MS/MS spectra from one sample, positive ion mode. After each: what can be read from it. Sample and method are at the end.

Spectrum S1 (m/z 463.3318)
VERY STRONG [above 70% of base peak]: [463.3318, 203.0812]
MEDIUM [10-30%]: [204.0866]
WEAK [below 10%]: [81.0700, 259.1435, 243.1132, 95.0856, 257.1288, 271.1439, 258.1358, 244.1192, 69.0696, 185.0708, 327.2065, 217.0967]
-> Ion C30H43N2O2+, likely [M+H]+ of C30H42N2O2; structure open. Retention 698 s.
Annotated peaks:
69.0696 C5H9+
81.0700 C6H9+
95.0856 C7H11+
203.0812 C11H11N2O2+
243.1132 C14H15N2O2+
257.1288 C15H17N2O2+
259.1435 C15H19N2O2+
271.1439 C16H19N2O2+
463.3318 C30H43N2O2+ (precursor)

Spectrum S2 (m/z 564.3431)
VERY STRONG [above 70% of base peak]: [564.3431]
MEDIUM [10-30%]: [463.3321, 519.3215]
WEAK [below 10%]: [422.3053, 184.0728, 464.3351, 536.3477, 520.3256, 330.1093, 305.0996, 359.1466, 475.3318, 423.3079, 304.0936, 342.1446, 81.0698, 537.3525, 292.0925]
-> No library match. Formula: undetermined. Mass differences fit CO to 536.3477, CH3NO to 519.3215. Fragments with one fitting formula: 81.0698 C6H9+. Retention 695 s.

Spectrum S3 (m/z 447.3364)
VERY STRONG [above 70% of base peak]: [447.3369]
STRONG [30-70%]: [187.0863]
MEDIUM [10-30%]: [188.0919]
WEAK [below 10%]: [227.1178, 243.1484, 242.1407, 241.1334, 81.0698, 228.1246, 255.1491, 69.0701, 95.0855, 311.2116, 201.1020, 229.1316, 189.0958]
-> Ion C30H43N2O+, likely [M+H]+ of C30H42N2O; structure open. Retention 726 s.
Annotated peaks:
69.0701 C5H9+
81.0698 C6H9+
95.0855 C7H11+
187.0863 C11H11N2O+
227.1178 C14H15N2O+
241.1334 C15H17N2O+
243.1484 C15H19N2O+
255.1491 C16H19N2O+
447.3369 C30H43N2O+ (precursor)

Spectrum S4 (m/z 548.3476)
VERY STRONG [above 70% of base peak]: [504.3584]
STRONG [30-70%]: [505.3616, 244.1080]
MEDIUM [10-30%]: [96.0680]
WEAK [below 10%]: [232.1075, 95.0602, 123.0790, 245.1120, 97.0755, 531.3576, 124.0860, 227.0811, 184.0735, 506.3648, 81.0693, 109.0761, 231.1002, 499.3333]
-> A weak lead: LPC O-18:0, C26H56NO6P, [M+K]+. This ion alone may not settle the call. Retention 733 s.
Annotated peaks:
81.0693 C6H9+
123.0790 C8H11O+
232.1075 C10H19NO3P+
504.3584 C25H56KNO4P+

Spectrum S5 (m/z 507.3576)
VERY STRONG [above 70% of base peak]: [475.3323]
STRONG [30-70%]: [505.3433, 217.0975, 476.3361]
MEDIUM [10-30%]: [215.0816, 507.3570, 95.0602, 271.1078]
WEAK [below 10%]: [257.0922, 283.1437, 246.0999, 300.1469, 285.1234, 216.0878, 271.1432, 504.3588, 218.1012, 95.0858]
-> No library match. Tentative formulas, best first: C32H47N2O3+ 0.15. Mass differences fit CH4O to 475.3323. Fragments with one fitting formula: 95.0602 C5H7N2+. Retention 735 s.

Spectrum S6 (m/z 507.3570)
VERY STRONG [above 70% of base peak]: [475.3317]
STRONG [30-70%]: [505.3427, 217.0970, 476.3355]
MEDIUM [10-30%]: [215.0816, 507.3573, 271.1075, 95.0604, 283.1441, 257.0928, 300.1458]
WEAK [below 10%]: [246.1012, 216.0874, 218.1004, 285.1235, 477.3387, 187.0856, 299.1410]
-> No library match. Tentative formulas, best first: C32H47N2O3+ 0.14. Mass differences fit CH4O to 475.3317. Fragments with one fitting formula: 95.0604 C5H7N2+. Retention 733 s.

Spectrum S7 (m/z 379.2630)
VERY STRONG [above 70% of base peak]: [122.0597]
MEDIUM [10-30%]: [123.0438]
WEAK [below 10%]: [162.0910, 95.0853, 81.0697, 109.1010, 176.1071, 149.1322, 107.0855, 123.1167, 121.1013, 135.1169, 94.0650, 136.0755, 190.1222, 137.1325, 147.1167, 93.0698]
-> Ion formula probably C26H35O2+. This ion alone may not settle the call. Much of the strong signal is not assigned to this ion. Retention 704 s.

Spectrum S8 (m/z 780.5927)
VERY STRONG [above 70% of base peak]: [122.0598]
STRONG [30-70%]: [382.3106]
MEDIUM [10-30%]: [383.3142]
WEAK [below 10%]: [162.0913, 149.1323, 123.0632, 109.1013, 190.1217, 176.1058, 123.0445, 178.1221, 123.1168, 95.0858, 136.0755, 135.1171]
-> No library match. Formula: undetermined. Fragments with one fitting formula: 149.1323 C11H17+, 109.1013 C8H13+. Retention 705 s.

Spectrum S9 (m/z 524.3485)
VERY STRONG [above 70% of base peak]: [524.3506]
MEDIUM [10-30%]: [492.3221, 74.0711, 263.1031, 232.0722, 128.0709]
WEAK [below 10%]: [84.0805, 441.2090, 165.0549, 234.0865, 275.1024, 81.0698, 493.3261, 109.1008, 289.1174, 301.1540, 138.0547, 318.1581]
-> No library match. Formula: undetermined. Mass differences fit CH4O to 492.3221. Fragments with one fitting formula: 109.1008 C8H13+, 84.0805 C5H10N+, 81.0698 C6H9+, 74.0711 C2H8N3+. Commonly read as 84.0805 (lysine or pipecolate immonium), though other structures fit. Retention 721 s.

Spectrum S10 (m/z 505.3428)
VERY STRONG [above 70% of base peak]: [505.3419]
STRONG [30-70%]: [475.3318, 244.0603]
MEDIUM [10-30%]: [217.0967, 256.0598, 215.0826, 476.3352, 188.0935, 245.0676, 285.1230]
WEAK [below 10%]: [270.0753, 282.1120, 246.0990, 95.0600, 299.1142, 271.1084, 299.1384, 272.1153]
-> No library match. Formula: undetermined. Mass differences fit CH2O to 475.3318. Fragments with one fitting formula: 95.0600 C5H7N2+. Retention 695 s.

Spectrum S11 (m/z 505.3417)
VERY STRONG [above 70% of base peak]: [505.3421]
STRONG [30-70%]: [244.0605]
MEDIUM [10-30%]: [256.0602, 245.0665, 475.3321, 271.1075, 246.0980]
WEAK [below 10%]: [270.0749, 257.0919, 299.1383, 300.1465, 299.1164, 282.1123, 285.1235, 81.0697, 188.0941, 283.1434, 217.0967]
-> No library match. Formula: undetermined. Mass differences fit CH2O to 475.3321. Fragments with one fitting formula: 81.0697 C6H9+. Retention 699 s.

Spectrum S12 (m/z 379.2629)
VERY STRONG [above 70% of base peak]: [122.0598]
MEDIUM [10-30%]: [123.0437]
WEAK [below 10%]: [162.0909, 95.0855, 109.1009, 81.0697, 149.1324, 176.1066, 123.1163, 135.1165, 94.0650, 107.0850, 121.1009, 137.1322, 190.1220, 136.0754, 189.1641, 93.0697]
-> Ion formula probably C26H35O2+. This ion alone may not settle the call. Much of the strong signal is not assigned to this ion. Retention 706 s.

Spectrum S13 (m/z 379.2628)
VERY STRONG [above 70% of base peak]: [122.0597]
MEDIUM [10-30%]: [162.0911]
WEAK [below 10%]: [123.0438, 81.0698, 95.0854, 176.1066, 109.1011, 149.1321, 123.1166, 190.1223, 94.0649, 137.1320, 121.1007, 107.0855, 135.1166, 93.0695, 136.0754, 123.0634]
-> Composition C26H35O2+; not identified further. This ion alone may not settle the call. Much of the strong signal is not assigned to this ion. Retention 711 s.

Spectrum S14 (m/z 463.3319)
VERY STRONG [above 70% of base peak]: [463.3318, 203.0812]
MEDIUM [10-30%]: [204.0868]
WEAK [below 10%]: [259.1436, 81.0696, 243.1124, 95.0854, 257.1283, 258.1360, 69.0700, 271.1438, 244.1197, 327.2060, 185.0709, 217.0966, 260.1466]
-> Ion C30H43N2O2+, likely [M+H]+ of C30H42N2O2; structure open. Retention 697 s.
Annotated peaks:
69.0700 C5H9+
81.0696 C6H9+
95.0854 C7H11+
203.0812 C11H11N2O2+
243.1124 C14H15N2O2+
257.1283 C15H17N2O2+
259.1436 C15H19N2O2+
271.1438 C16H19N2O2+
463.3318 C30H43N2O2+ (precursor)

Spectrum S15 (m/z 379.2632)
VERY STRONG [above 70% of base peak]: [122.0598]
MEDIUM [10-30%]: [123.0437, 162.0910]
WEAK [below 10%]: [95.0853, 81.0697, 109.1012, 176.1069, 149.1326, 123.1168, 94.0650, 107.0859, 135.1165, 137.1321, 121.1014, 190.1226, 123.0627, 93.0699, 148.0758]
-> Composition C26H35O2+; not identified further. This ion alone may not settle the call. Much of the strong signal is not assigned to this ion. Retention 714 s.

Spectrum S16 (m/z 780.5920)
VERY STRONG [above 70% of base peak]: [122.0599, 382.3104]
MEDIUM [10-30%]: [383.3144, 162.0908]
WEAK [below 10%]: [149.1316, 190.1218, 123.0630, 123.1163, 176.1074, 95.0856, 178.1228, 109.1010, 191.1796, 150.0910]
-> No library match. Formula: undetermined. Fragments with one fitting formula: 123.1163 C9H15+, 95.0856 C7H11+. Retention 708 s.

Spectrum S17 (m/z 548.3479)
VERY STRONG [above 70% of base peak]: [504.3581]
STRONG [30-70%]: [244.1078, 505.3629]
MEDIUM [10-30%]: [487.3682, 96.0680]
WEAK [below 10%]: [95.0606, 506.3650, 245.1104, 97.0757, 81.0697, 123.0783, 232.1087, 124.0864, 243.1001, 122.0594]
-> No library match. Formula: undetermined. Mass differences fit CO2 to 504.3581. Fragments with one fitting formula: 97.0757 C5H9N2+, 95.0606 C5H7N2+. Retention 699 s.

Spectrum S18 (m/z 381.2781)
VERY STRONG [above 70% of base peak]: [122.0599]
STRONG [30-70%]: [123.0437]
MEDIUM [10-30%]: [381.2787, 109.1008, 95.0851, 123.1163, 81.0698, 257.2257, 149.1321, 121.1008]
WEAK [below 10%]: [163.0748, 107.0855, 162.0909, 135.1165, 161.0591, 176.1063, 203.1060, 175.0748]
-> Composition C26H37O2+; not identified further. Retention 731 s.
Annotated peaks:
81.0698 C6H9+
95.0851 C7H11+
107.0855 C8H11+
109.1008 C8H13+
121.1008 C9H13+
123.0437 C7H7O2+
123.1163 C9H15+
135.1165 C10H15+
149.1321 C11H17+
161.0591 C10H9O2+
163.0748 C10H11O2+
175.0748 C11H11O2+
203.1060 C13H15O2+
257.2257 C19H29+
381.2787 C26H37O2+ (precursor)

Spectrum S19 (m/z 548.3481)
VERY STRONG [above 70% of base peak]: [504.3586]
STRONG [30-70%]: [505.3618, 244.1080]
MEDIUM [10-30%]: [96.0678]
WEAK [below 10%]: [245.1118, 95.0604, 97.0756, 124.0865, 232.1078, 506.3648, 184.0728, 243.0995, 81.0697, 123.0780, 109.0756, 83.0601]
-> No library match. Formula: undetermined. Mass differences fit CO2 to 504.3586. Fragments with one fitting formula: 97.0756 C5H9N2+, 95.0604 C5H7N2+. Retention 730 s.

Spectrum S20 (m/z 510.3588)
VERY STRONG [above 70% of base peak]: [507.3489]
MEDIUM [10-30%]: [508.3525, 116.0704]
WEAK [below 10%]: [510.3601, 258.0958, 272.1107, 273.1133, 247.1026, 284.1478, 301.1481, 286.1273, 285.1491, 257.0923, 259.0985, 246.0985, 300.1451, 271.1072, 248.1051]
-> Ion formula probably C32H48NO4+. This scan alone may not settle the call. Much of the strong signal is not assigned to this ion. Retention 714 s.

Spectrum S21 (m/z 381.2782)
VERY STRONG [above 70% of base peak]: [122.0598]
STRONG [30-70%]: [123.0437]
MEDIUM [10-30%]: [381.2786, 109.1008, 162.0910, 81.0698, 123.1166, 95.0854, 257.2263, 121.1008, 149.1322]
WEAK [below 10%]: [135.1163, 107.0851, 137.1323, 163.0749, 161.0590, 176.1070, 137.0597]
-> Composition C26H37O2+; not identified further. Retention 729 s.
Annotated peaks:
81.0698 C6H9+
95.0854 C7H11+
107.0851 C8H11+
109.1008 C8H13+
121.1008 C9H13+
123.0437 C7H7O2+
123.1166 C9H15+
135.1163 C10H15+
137.0597 C8H9O2+
137.1323 C10H17+
149.1322 C11H17+
161.0590 C10H9O2+
163.0749 C10H11O2+
257.2263 C19H29+
381.2786 C26H37O2+ (precursor)

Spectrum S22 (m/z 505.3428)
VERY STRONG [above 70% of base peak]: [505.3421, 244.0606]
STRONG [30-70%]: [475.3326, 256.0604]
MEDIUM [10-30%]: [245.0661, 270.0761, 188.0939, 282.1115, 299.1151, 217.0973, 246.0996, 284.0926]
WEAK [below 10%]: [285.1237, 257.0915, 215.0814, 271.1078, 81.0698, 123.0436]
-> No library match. Formula: undetermined. Mass differences fit CH2O to 475.3326. Fragments with one fitting formula: 81.0698 C6H9+. Retention 697 s.

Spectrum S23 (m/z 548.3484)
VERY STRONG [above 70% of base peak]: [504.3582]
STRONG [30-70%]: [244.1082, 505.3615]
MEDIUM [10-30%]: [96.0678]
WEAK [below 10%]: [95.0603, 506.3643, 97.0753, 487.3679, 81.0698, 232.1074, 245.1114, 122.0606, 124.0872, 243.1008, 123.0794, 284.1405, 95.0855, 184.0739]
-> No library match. Formula: undetermined. Mass differences fit CO2 to 504.3582. Fragments with one fitting formula: 95.0603 C5H7N2+, 81.0698 C6H9+. Retention 697 s.

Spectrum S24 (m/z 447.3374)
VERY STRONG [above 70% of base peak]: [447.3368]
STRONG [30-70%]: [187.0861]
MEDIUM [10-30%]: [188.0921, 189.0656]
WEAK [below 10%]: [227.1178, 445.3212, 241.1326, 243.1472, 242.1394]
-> Ion C30H43N2O+, likely [M+H]+ of C30H42N2O; structure open. Retention 718 s.
Annotated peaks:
187.0861 C11H11N2O+
227.1178 C14H15N2O+
241.1326 C15H17N2O+
243.1472 C15H19N2O+
447.3368 C30H43N2O+ (precursor)

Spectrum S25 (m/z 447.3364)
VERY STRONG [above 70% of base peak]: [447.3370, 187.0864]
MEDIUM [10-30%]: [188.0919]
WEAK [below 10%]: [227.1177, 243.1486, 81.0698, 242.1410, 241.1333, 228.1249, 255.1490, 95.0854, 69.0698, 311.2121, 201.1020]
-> Ion C30H43N2O+, likely [M+H]+ of C30H42N2O; structure open. Retention 722 s.
Annotated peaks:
81.0698 C6H9+
187.0864 C11H11N2O+
227.1177 C14H15N2O+
241.1333 C15H17N2O+
243.1486 C15H19N2O+
255.1490 C16H19N2O+
447.3370 C30H43N2O+ (precursor)

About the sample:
Source: Ircinia (sponge)
Method: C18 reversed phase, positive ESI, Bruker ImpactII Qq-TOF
Setting: Solomon Islands
Material: frozen sponge tissue
Extract: dichloromethane-methanol (1:1)
Study: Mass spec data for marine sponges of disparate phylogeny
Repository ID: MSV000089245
